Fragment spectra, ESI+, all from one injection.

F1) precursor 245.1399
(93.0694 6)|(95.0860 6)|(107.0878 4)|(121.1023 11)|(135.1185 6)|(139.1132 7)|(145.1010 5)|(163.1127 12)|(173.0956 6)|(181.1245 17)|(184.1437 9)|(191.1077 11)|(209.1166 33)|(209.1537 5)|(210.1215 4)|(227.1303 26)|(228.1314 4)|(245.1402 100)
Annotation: Composition C12H21O5+; not identified further. Elutes at 3.2 min.
Peak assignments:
- m/z 245.1402 precursor
- m/z 227.1303 C12H19O4+
- m/z 191.1077 C12H15O2+
- m/z 181.1245 C11H17O2+
- m/z 163.1127 C11H15O+
- m/z 145.1010 C11H13+
- m/z 139.1132 C9H15O+
- m/z 135.1185 C10H15+
- m/z 121.1023 C9H13+
- m/z 107.0878 C8H11+
- m/z 95.0860 C7H11+
- m/z 93.0694 C7H9+

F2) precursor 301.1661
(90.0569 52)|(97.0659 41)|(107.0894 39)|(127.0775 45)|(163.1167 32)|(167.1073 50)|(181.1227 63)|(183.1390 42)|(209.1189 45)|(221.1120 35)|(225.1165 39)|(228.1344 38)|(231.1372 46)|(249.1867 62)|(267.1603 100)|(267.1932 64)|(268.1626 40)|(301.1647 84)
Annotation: Low-mass fragments fit 90.0569 C3H8NO2+. Elutes at 3.2 min.

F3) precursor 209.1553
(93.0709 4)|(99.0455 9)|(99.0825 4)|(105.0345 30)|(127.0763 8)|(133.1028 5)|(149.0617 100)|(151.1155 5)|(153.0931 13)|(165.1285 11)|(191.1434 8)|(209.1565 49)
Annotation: Ion C13H21O2+, likely [M+H]+ of C13H20O2; structure open. Elutes at 3.5 min.

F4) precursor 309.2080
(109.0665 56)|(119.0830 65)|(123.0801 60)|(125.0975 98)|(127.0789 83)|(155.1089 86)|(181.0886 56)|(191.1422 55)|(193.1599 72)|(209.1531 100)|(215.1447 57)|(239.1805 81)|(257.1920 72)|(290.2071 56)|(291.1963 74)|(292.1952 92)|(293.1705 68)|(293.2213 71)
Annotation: Tentative composition C18H29O4+. Elutes at 3.3 min.

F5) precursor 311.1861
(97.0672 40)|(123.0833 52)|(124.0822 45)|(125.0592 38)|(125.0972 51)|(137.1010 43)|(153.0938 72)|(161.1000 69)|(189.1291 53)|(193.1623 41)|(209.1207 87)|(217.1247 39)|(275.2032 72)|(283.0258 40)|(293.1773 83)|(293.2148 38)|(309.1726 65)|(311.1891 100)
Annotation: Tentative composition C17H27O5+. The call may need more than this one scan. Elutes at 3.2 min.

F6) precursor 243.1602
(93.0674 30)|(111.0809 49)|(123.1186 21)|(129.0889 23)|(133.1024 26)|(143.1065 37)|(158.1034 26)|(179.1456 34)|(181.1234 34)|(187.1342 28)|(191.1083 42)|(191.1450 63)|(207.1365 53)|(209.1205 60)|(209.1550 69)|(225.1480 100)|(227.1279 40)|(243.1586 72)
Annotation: Tentative composition C13H23O4+. Elutes at 3.3 min.

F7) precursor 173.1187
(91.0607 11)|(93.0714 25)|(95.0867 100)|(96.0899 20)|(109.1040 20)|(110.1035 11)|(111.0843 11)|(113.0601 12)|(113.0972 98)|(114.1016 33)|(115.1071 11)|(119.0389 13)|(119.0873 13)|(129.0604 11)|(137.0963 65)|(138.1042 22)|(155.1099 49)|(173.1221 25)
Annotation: Ion C9H17O3+, likely [M+H]+ of C9H16O3; structure open. A better scan would help confirm this. Elutes at 3.5 min.
Peak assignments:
- m/z 137.0963 C9H13O+
- m/z 119.0873 C9H11+
- m/z 113.0972 C7H13O+
- m/z 113.0601 C6H9O2+
- m/z 95.0867 C7H11+
- m/z 93.0714 C7H9+

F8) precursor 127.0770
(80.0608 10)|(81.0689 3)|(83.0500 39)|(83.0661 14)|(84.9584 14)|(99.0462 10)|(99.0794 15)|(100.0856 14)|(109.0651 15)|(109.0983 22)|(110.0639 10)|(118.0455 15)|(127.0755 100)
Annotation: Composition C7H11O2+; not identified further. A better scan would help confirm this. Elutes at 3.5 min.

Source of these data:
Species: Homo sapiens
MS platform: maXis
Preparation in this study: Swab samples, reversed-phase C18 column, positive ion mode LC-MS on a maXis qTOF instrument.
Material: skin swab, navel
Method: C18 column, positive mode, maXis
Project: Surferbiome Morocco
Keywords: surferbiome, americangut
